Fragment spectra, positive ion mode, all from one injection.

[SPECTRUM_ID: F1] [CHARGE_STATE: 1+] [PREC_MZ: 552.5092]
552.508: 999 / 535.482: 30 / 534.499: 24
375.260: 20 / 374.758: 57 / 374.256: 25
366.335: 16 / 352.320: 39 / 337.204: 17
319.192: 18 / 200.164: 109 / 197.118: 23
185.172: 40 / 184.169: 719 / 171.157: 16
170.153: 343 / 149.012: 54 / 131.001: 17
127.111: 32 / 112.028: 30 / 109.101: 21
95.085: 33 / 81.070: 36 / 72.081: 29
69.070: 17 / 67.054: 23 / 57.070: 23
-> Best ion formula, uncertain: C33H66N3O3+. This scan alone may not settle the call. Elutes at 7.5 min.
Peaks:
m/z 72.081 C4H10N+
m/z 81.070 C6H9+
m/z 95.085 C7H11+
m/z 127.111 C8H15O+
m/z 170.153 C10H20NO+
m/z 184.169 C11H22NO+
m/z 200.164 C11H22NO2+
m/z 352.320 C22H42NO2+
m/z 535.482 C33H63N2O3+ (NH3 lost)
m/z 552.508 C33H66N3O3+ precursor

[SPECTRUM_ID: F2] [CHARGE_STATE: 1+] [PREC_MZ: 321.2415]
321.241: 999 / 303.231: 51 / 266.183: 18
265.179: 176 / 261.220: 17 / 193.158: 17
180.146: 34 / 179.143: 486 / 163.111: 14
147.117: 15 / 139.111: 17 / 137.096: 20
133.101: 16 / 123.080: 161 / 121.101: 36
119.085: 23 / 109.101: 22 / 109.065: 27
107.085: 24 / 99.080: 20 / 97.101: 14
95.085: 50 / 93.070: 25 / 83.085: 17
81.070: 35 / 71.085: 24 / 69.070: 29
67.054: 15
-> Tentatively the lipid FA 20:4;O (C20H32O3, [M+H]+). Elutes at 7.5 min.
Peaks:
m/z 69.070 C5H9+
m/z 71.085 C5H11+
m/z 81.070 C6H9+
m/z 93.070 C7H9+
m/z 95.085 C7H11+
m/z 99.080 C6H11O+
m/z 107.085 C8H11+
m/z 109.065 C7H9O+
m/z 109.101 C8H13+
m/z 119.085 C9H11+
m/z 121.101 C9H13+
m/z 123.080 C8H11O+
m/z 137.096 C9H13O+
m/z 179.143 C12H19O+
m/z 265.179 C16H25O3+ (C4H8 lost)
m/z 303.231 C20H31O2+ (H2O lost)
m/z 321.241 C20H33O3+ precursor

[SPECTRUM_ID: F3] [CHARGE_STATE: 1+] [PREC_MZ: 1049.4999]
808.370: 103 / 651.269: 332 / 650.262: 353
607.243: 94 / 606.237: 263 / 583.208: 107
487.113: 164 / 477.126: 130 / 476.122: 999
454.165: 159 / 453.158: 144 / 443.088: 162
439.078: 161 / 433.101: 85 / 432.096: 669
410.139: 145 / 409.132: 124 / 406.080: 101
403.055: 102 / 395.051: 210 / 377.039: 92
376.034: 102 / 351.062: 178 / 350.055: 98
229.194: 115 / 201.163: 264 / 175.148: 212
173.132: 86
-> By mass alone: 173.132 C13H17+. Elutes at 7.5 min.

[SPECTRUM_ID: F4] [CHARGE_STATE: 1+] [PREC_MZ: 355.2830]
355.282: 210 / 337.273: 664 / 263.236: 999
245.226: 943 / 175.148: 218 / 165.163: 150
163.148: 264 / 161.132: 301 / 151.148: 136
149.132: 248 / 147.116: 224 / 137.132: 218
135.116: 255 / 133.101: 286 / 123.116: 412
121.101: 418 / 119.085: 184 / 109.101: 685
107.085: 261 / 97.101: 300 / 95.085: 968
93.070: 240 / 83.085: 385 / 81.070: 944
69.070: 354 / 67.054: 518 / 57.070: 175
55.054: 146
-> Likely formula C21H38O4 ([M+H]+, ion C21H39O4+). Elutes at 7.5 min.
Peaks:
m/z 55.054 C4H7+
m/z 57.070 C4H9+
m/z 67.054 C5H7+
m/z 69.070 C5H9+
m/z 81.070 C6H9+
m/z 83.085 C6H11+
m/z 93.070 C7H9+
m/z 95.085 C7H11+
m/z 97.101 C7H13+
m/z 107.085 C8H11+
m/z 109.101 C8H13+
m/z 119.085 C9H11+
m/z 121.101 C9H13+
m/z 123.116 C9H15+
m/z 133.101 C10H13+
m/z 135.116 C10H15+
m/z 137.132 C10H17+
m/z 147.116 C11H15+
m/z 149.132 C11H17+
m/z 151.148 C11H19+
m/z 161.132 C12H17+
m/z 163.148 C12H19+
m/z 165.163 C12H21+
m/z 175.148 C13H19+
m/z 245.226 C18H29+
m/z 263.236 C18H31O+ (C3H8O3 lost)
m/z 337.273 C21H37O3+ (H2O lost)
m/z 355.282 C21H39O4+ precursor

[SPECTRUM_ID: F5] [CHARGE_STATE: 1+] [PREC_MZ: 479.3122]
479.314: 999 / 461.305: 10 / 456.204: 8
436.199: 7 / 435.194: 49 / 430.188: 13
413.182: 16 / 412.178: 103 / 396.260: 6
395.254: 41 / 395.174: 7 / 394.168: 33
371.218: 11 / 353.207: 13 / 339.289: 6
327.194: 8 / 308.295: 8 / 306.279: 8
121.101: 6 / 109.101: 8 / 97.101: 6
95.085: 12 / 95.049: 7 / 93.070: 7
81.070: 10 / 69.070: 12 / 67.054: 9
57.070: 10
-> Best ion formula, uncertain: C29H44NaO4+. This scan alone may not settle the call. Elutes at 7.6 min.

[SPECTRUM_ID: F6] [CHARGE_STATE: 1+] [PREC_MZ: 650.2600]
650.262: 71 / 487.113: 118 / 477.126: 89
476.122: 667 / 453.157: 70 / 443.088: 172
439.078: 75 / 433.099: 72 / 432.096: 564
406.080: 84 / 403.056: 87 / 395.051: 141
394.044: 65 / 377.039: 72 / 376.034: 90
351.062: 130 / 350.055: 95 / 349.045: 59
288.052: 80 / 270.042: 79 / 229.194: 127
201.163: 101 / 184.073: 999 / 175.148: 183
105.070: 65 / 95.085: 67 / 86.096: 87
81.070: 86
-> By mass alone: 105.070 C8H9+, 95.085 C7H11+, 86.096 C5H12N+, 81.070 C6H9+. Elutes at 7.6 min.

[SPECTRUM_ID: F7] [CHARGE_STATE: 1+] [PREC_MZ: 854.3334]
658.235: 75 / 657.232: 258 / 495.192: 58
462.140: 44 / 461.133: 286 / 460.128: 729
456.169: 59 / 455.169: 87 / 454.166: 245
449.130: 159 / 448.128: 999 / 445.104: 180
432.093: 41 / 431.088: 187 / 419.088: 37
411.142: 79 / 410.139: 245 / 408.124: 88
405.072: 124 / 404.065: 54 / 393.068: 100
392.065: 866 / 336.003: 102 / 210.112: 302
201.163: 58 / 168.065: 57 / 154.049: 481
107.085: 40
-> By mass alone: 168.065 C8H10NO3+, 154.049 C7H8NO3+. Elutes at 7.6 min.

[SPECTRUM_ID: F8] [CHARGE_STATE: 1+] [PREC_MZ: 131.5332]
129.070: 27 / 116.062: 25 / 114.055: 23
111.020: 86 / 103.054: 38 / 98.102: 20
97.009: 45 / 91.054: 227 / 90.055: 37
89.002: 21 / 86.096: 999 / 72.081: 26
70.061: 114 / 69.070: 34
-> Unknown. Elutes at 7.6 min.

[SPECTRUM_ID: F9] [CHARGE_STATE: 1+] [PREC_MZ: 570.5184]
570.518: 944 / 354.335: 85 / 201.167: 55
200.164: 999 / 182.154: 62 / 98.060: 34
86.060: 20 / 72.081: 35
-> Candidate ion formulas, none certain: C33H68N3O4+ (91% of fragment height). Elutes at 7.6 min.

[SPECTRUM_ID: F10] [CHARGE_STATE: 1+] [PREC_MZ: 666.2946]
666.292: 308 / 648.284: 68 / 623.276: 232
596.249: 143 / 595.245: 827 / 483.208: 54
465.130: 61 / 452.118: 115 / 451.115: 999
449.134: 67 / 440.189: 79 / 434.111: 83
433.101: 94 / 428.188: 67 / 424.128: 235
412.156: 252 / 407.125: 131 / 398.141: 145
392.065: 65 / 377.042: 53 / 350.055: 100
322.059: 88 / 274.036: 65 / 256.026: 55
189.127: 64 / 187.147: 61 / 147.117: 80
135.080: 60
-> By mass alone: 147.117 C11H15+, 135.080 C9H11O+. Elutes at 7.6 min.

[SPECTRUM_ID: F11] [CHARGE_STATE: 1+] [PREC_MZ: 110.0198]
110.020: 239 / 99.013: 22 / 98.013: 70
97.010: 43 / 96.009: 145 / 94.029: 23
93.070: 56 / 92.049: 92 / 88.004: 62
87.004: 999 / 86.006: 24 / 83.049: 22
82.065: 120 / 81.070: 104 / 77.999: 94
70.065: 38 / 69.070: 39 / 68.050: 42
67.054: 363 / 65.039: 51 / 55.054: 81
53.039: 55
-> Reads as magnesium adduct ion (MgC2H4N3O+). This scan alone may not settle the call. Elutes at 7.6 min.

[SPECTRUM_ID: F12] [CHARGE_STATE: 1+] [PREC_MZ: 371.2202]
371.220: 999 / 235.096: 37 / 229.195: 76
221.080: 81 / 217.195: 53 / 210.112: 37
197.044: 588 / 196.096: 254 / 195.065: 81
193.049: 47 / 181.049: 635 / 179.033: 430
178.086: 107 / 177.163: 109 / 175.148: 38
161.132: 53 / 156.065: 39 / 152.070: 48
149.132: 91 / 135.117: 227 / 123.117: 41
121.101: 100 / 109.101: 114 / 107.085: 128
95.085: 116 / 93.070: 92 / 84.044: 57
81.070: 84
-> By mass alone: 161.132 C12H17+, 156.065 C7H10NO3+, 152.070 C8H10NO2+, 149.132 C11H17+, 135.117 C10H15+, 123.117 C9H15+, 121.101 C9H13+, 109.101 C8H13+, 107.085 C8H11+, 95.085 C7H11+, 93.070 C7H9+, 84.044 C4H6NO+, 81.070 C6H9+. Elutes at 7.7 min.

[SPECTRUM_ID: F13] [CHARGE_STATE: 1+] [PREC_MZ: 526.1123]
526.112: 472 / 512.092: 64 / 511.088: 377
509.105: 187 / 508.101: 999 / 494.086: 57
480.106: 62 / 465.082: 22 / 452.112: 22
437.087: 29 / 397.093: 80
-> Likely formula C29H19NO9 ([M+H]+, ion C29H20NO9+). Elutes at 7.7 min.
Peaks:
m/z 480.106 C28H18NO7+ (CH2O2 lost)
m/z 494.086 C28H16NO8+ (CH4O lost)
m/z 508.101 C29H18NO8+ (H2O lost)
m/z 511.088 C28H17NO9+•
m/z 526.112 C29H20NO9+ precursor

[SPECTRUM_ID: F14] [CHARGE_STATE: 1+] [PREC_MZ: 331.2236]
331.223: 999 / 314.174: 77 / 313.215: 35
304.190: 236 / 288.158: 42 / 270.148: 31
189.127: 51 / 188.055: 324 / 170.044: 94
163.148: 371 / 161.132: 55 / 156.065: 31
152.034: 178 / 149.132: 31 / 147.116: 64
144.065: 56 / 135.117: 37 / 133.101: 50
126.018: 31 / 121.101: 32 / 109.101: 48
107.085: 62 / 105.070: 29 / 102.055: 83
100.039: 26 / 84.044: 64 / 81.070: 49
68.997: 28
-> The ion is C19H32NaO3+. Another ion of the same compound would help confirm this. Elutes at 7.7 min.

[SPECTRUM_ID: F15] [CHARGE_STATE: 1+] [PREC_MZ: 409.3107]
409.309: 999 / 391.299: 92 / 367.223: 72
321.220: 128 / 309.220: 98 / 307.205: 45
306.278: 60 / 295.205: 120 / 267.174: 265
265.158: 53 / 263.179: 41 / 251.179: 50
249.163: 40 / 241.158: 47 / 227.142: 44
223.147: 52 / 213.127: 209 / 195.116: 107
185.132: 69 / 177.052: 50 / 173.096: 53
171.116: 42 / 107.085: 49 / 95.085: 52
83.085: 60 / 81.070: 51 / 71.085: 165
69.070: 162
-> Best ion formula, uncertain: C28H41O2+. This scan alone may not settle the call. Elutes at 7.7 min.
Peaks:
m/z 69.070 C5H9+
m/z 71.085 C5H11+
m/z 81.070 C6H9+
m/z 83.085 C6H11+
m/z 95.085 C7H11+
m/z 107.085 C8H11+
m/z 171.116 C13H15+
m/z 173.096 C12H13O+
m/z 185.132 C14H17+
m/z 195.116 C15H15+
m/z 213.127 C15H17O+
m/z 223.147 C17H19+
m/z 227.142 C16H19O+
m/z 241.158 C17H21O+
m/z 249.163 C19H21+
m/z 251.179 C19H23+
m/z 263.179 C20H23+
m/z 265.158 C19H21O+
m/z 267.174 C19H23O+
m/z 295.205 C21H27O+
m/z 307.205 C22H27O+
m/z 309.220 C22H29O+
m/z 321.220 C23H29O+ (C5H12O lost)
m/z 391.299 C28H39O+ (H2O lost)
m/z 409.309 C28H41O2+ precursor

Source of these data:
Sample origin: Alternaria
Mass spectrometer: Q Exactive
Method: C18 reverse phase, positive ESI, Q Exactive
Extract: ethyl acetate
Material: fungal culture extract
Time: 3 weeks
Title: Chemical and Genetic Fungal Diversity
